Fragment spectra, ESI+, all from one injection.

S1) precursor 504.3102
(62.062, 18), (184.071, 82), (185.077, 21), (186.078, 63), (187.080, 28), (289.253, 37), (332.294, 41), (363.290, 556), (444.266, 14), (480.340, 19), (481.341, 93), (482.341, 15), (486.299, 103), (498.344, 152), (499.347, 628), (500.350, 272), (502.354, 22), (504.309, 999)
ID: Best ion formula, uncertain: C25H47NO7P+. tR 1.6 min.

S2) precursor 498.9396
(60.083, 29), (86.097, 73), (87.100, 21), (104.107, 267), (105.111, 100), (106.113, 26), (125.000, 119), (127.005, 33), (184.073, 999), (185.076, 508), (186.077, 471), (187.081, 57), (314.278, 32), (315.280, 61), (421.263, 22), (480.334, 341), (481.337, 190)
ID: By mass alone: 104.107 C5H14NO+, 86.097 C5H12N+. tR 1.6 min.

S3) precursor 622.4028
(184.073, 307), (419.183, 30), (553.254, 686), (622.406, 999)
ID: Best ion formula, uncertain: C31H61NO9P+. A better scan would help confirm this. tR 2.9 min.

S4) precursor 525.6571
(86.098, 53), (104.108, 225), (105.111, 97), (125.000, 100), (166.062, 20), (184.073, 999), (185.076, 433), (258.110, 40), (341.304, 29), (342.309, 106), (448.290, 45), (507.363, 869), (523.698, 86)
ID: By mass alone: 104.108 C5H14NO+, 86.098 C5H12N+. tR 2.4 min.

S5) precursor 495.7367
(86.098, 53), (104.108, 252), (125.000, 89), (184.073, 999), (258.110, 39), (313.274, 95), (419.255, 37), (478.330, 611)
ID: By mass alone: 104.108 C5H14NO+, 86.098 C5H12N+. tR 1.7 min.

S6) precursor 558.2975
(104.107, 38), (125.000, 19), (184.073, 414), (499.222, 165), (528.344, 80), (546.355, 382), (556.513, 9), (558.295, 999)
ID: A weak lead: LPC 18:2, C26H50NO7P, [M+K]+. Another ion of the same compound would help confirm this. Confidence 0.64. tR 1.5 min.
Assigned peaks: 104.107: C5H14NO+ | 499.222: C23H41KO7P+ (C3H9N lost) | 558.295: precursor

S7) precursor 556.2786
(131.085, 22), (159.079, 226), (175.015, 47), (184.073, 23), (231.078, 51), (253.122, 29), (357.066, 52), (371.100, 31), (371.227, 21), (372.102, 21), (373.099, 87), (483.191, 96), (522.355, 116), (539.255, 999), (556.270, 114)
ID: Ranked ion formulas (unconfirmed): C30H39FN3O6+ (84% of fragment height). Neutral losses: NH3 to 539.255. tR 3.0 min.

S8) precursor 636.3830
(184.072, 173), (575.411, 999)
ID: Best ion formula, uncertain: C31H59NO10P+. A better scan would help confirm this. tR 2.0 min.

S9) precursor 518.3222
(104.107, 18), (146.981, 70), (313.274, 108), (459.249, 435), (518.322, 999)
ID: A weak lead: LPC 16:0, C24H50NO7P, [M+Na]+. Confidence 0.63. tR 1.5 min.
Assigned peaks: 104.107: C5H14NO+ | 146.981: C2H5NaO4P+ | 313.274: C19H37O3+ | 459.249: C21H41NaO7P+ (C3H9N lost) | 518.322: precursor

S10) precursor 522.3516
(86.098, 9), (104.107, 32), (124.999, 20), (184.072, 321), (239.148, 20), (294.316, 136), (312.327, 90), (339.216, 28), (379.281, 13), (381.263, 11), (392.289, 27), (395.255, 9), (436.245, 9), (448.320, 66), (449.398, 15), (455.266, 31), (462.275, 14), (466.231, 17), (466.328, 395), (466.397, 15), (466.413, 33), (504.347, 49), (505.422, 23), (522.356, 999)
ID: Best ion formula, uncertain: C26H53NO7P+. A better scan would help confirm this. Confidence 0.88. tR 3.0 min.
Assigned peaks: 104.107: C5H14NO+ | 124.999: C2H6O4P+ | 184.072: C5H15NO4P+ | 294.316: C20H40N+ | 312.327: C20H42NO+ | 448.320: C23H47NO5P+ (C3H6O2 lost) | 466.328: C23H49NO6P+ (C3H4O lost) | 504.347: C26H51NO6P+ (H2O lost) | 522.356: precursor

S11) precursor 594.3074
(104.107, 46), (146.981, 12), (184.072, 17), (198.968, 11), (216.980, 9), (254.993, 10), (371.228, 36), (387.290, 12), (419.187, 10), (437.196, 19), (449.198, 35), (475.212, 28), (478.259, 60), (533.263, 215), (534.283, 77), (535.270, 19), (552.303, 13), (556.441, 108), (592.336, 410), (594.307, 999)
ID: Neutral losses: C2H4O2 to 534.283. By mass alone: 104.107 C5H14NO+. tR 1.6 min.

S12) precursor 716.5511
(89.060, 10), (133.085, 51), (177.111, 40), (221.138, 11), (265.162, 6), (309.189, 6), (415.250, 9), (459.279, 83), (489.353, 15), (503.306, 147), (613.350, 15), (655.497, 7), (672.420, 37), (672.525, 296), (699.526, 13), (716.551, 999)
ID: Best ion formula, uncertain: C36H78NO12+. tR 2.3 min.

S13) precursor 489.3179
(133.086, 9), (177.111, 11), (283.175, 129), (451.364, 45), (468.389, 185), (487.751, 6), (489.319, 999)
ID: The ion is C24H50KO7+. Another ion of the same compound would help confirm this. tR 1.7 min.

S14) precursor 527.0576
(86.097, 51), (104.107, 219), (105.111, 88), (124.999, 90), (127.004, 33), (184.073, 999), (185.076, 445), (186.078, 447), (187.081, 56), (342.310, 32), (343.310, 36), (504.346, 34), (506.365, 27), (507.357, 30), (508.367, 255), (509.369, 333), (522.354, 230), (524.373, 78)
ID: By mass alone: 104.107 C5H14NO+, 86.097 C5H12N+. tR 2.5 min.

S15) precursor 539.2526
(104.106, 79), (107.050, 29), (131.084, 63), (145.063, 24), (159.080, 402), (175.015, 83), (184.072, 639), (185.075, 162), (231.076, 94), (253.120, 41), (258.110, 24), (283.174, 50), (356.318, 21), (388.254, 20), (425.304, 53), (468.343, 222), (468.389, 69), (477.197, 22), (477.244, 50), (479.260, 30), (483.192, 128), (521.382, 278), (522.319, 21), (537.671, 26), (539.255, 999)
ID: Neutral losses: C4H8 to 483.192. By mass alone: 104.106 C5H14NO+. tR 3.0 min.

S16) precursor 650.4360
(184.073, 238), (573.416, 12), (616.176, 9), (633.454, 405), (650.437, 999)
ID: Best ion formula, uncertain: C33H65NO9P+. tR 2.3 min.

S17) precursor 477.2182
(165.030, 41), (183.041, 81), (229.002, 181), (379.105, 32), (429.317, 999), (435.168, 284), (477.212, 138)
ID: Best ion formula, uncertain: C22H39O7P2+. A better scan would help confirm this. Much of the strong signal is not assigned to this ion. tR 1.8 min.

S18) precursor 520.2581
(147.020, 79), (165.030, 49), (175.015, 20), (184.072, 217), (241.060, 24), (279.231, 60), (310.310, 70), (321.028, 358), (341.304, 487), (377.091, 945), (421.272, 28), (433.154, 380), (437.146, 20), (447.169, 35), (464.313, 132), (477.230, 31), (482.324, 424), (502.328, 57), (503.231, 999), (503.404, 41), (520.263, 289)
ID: Ranked ion formulas (unconfirmed): C24H44NO7P2+ (77% of fragment height). Neutral losses: NH3 to 503.231. tR 2.5 min.

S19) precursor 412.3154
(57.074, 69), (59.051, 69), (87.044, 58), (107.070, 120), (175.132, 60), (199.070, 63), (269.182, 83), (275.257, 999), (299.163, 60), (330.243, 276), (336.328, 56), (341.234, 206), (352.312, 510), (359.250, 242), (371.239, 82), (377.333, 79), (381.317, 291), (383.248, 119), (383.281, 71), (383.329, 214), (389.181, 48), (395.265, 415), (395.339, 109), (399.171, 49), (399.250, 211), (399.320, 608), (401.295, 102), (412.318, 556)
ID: By mass alone: 107.070 C4H11O3+, 87.044 C4H7O2+. tR 3.1 min.

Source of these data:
Organism or sample type: Mus musculus
Time: 10 months
Material: plasma
Treatment: maternal Western diet plus BPA
Project: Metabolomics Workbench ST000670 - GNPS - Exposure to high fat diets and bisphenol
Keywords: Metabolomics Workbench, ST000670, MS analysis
